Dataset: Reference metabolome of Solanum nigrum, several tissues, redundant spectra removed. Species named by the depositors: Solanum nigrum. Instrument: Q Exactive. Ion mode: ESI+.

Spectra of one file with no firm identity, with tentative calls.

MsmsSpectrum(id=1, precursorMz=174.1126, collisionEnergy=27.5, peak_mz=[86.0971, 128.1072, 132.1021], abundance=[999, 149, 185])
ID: [M+H]+ of C8H15NO3; a weak lead is N-acetyl-l-leucine, CC(=O)NC(CC(C)C)C(=O)O or something close to it. Likely class: Carboxylic acids and derivatives. (p = 0.62).
Candidates for C8H15NO3 [M+H]+, with the chance of each: N-acetyl-l-leucine, CC(=O)NC(CC(C)C)C(=O)O (0.62); N-Acetyl-allo-isoleucine, CCC(C)C(NC(C)=O)C(=O)O (0.06); N-acetyl-d-norleucine, CCCCC(NC(C)=O)C(=O)O (0.06); other (0.26)
Fragment ions: 132.1021 C6H14NO2+ (loss of C2H2O); 128.1072 C7H14NO+ (loss of CH2O2); 86.0971 C5H12N+ (loss of C3H4O3)

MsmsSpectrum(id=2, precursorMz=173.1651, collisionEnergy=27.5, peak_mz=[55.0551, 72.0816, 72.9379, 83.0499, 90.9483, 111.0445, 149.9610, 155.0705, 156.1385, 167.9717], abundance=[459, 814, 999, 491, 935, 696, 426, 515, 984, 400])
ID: Likely formula C9H20N2O ([M+H]+, ion C9H21N2O+). Much of the strong signal is not assigned to this ion.

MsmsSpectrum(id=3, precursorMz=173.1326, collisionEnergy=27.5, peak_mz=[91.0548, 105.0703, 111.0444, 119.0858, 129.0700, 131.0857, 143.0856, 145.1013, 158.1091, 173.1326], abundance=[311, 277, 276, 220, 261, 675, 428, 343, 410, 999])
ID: Precursor loses C2H4 to 145.1013, C3H6 to 131.0857, C5H8 to 105.0703. Small ions: 145.1013 C11H13+, 143.0856 C11H11+, 131.0857 C10H11+, 129.0700 C10H9+, 119.0858 C9H11+, 105.0703 C8H9+, 91.0548 C7H7+. Often a marker: 91.0548 (benzyl or tropylium); isomers are possible. Formula: undetermined. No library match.

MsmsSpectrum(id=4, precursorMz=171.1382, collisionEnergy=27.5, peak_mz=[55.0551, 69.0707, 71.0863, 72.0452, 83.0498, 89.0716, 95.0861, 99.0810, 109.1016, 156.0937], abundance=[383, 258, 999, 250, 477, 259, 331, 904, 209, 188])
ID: Likely formula C10H18O2 ([M+H]+, ion C10H19O2+). (p = 0.76).
Candidates for C10H18O2 [M+H]+, with the chance of each: 3-methylnonane-2,4-dione, CCCCCC(=O)C(C)C(C)=O (0.10); other (0.90)
Fragment ions: 109.1016 C8H13+ (loss of C2H6O2); 99.0810 C6H11O+ (loss of C4H8O); 95.0861 C7H11+ (loss of C3H8O2); 83.0498 C5H7O+ (loss of C5H12O); 71.0863 C5H11+ (loss of C5H8O2); 69.0707 C5H9+ (loss of C5H10O2); 55.0551 C4H7+ (loss of C6H12O2)

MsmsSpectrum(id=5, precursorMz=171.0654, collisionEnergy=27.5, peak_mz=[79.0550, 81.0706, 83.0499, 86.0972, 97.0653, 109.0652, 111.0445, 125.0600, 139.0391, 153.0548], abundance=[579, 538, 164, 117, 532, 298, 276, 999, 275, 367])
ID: Precursor loses H2O to 153.0548, CH2O2 to 125.0600, C2H4O2 to 111.0445, C2H2O3 to 97.0653. Small ions: 153.0548 C8H9O3+, 139.0391 C7H7O3+, 125.0600 C7H9O2+, 111.0445 C6H7O2+, 109.0652 C7H9O+, 97.0653 C6H9O+, 83.0499 C5H7O+, 81.0706 C6H9+, 79.0550 C6H7+. Formula: undetermined. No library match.

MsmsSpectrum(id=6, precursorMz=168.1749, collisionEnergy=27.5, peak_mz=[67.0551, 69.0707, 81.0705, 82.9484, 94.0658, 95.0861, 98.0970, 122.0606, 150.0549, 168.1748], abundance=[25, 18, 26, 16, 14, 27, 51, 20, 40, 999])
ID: Likely formula C11H21N ([M+H]+, ion C11H22N+).

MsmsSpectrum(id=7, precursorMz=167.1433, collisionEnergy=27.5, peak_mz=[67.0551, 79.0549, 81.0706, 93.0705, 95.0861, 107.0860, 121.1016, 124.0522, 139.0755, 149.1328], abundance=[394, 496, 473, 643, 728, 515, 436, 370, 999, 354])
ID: The ion is C11H19O+. (p = 1.00).
Fragment ions: 149.1328 C11H17+ (loss of H2O); 121.1016 C9H13+ (loss of C2H6O); 107.0860 C8H11+ (loss of C3H8O); 95.0861 C7H11+ (loss of C4H8O); 93.0705 C7H9+ (loss of C4H10O); 81.0706 C6H9+ (loss of C5H10O); 79.0549 C6H7+ (loss of C5H12O); 67.0551 C5H7+ (loss of C6H12O)

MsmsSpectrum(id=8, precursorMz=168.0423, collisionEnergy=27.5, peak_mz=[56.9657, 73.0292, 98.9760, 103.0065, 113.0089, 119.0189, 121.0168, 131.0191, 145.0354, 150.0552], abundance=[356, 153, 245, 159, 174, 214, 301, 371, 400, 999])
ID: Formula: undetermined. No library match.
